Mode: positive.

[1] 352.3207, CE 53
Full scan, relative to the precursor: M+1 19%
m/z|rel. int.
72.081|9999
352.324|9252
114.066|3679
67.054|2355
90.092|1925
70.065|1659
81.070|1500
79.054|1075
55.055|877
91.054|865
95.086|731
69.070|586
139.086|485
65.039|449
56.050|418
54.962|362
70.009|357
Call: Low-mass fragments fit 114.066 C4H8N3O+, 95.086 C7H11+, 91.054 C7H7+, 90.092 C4H12NO+, 81.070 C6H9+, 79.054 C6H7+, 72.081 C4H10N+, 70.065 C4H8N+, 69.070 C5H9+, 67.054 C5H7+, 55.055 C4H7+. RT = 15.4 min

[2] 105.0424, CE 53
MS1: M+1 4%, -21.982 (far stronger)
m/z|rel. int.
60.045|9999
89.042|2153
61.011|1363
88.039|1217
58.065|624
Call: Tentative composition C4H6N2Na+. Another ion of the same compound would help confirm this. Some main peaks are unassigned, so the spectrum may be mixed. RT = 15.4 min

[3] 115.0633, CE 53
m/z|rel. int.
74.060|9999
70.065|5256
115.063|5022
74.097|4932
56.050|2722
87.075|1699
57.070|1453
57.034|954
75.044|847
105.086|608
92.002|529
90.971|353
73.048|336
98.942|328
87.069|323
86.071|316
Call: Low-mass fragments fit 75.044 C3H7O2+, 74.060 C3H8NO+, 70.065 C4H8N+, 57.070 C4H9+, 57.034 C3H5O+, 56.050 C3H6N+. The spectrum may be mixed. RT = 15.5 min

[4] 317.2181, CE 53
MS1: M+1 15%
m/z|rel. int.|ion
84.081|9999|C5H10N+
317.219|9462|precursor
86.096|6562|C5H12N+
129.102|2026|C6H13N2O+
147.113|1867|C6H15N2O2+
143.118|1813|C7H15N2O+
130.086|1631|C6H12NO2+
69.070|1622|C5H9+
56.050|1167|C3H6N+
92.003|939|
75.055|936|C2H7N2O+
204.134|595|C8H18N3O3+
240.853|440|
187.108|352|
104.037|335|
91.994|323|
90.937|322|
Call: [M+H]+ of C14H28N4O4; a weak lead is glycylisoleucyllysine, CCC(C)C(NC(=O)CN)C(=O)NC(CCCCN)C(=O)O or something close to it. Likely class: Polypeptides. (p = 0.51). RT = 15.5 min.
Chance of each structure for C14H28N4O4 [M+H]+: 0.09 glycylisoleucyllysine, CCC(C)C(NC(=O)CN)C(=O)NC(CCCCN)C(=O)O | 0.04 glycylleucyllysine, CC(C)CC(NC(=O)CN)C(=O)NC(CCCCN)C(=O)O | 0.87 not listed

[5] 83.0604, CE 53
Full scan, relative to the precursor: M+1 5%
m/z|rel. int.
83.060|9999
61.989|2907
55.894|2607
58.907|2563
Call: Tentative composition C4H7N2+. RT = 15.5 min

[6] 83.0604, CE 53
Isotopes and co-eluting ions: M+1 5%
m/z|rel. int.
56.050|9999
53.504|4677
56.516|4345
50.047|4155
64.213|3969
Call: The ion is C4H7N2+. This scan alone may not settle the call. Some main peaks are unassigned, so the spectrum may be mixed. RT = 15.5 min

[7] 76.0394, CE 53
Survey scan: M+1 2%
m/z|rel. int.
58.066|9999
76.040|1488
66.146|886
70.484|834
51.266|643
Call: The ion is C2H6NO2+. This scan alone may not settle the call. Some main peaks are unassigned, so the spectrum may be mixed. RT = 15.5 min

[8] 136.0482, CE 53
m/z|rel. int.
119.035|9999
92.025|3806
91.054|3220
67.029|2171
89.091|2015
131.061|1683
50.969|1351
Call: Low-mass fragments fit 92.025 C4H2N3+, 67.029 C3H3N2+. The spectrum may be mixed. RT = 15.5 min

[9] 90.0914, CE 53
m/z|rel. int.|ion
72.081|9999|C4H10N+ (H2O lost)
90.092|5795|precursor
70.065|1042|
57.058|326|
Call: Likely Dimethylethanolamine, CN(C)CCO (C4H11NO, [M+H]+). Likely class: Organonitrogen compounds. (p = 0.77) The spectrum may be mixed. RT = 15.6 min.
Chance of each structure for C4H11NO [M+H]+: 0.77 Dimethylethanolamine, CN(C)CCO | 0.23 not listed

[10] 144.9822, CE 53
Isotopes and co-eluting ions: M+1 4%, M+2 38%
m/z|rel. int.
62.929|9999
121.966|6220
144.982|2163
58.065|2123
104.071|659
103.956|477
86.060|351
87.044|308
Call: Reads as inorganic or metal-containing ion. This scan alone may not settle the call. (p = 0.78). RT = 15.6 min

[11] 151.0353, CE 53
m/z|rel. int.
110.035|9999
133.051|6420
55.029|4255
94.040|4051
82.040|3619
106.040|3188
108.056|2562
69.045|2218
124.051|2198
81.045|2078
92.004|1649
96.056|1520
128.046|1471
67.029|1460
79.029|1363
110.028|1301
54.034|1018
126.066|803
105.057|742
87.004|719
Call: Low-mass fragments fit 96.056 C4H6N3+, 82.040 C3H4N3+, 81.045 C4H5N2+. The spectrum may be mixed. RT = 15.6 min

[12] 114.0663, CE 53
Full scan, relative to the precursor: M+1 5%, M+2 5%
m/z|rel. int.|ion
114.066|9999|precursor
86.071|700|C3H8N3+ (CO lost)
104.082|196|
72.045|143|C3H6NO+ (CH2N2 lost)
Call: Likely Creatinine, CN1CC(=O)NC1=N (C4H7N3O, [M+H]+). (p = 0.71). RT = 15.6 min.
Chance of each structure: 0.71 Creatinine, CN1CC(=O)NC1=N as [M+H]+ | 0.05 Creatine, CN(CC(=O)O)C(=N)N as [M+H-H2O]+ | 0.24 not listed

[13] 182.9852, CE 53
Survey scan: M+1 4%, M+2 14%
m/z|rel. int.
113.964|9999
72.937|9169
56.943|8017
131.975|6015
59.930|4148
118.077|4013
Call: Reads as inorganic or metal-containing ion. (p = 0.80). RT = 15.6 min

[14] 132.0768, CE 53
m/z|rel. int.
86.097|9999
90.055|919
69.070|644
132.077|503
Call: The ion is C4H10N3O2+. Some main peaks are unassigned, so the spectrum may be mixed. The spectrum may be mixed. RT = 15.6 min

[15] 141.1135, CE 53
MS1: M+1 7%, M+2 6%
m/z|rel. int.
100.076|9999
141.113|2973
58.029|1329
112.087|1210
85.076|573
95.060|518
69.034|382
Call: The ion is C6H13N4+. RT = 15.6 min

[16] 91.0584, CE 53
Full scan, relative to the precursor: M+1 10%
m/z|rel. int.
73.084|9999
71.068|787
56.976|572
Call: Tentative composition C3H8NO2+. The selected precursor is its M+1 isotope peak. RT = 15.6 min

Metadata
Mass spectrometer: Thermo Q Exactive Orbitrap
This injection: run type: pooled QC; sample source: Quality Control; material: Duodenum; chromatography: HILIC; Merck SeQuant ZIC-HILIC (150 x 2.1 mm, 5 µm); treatment group: Quality Control
Dataset: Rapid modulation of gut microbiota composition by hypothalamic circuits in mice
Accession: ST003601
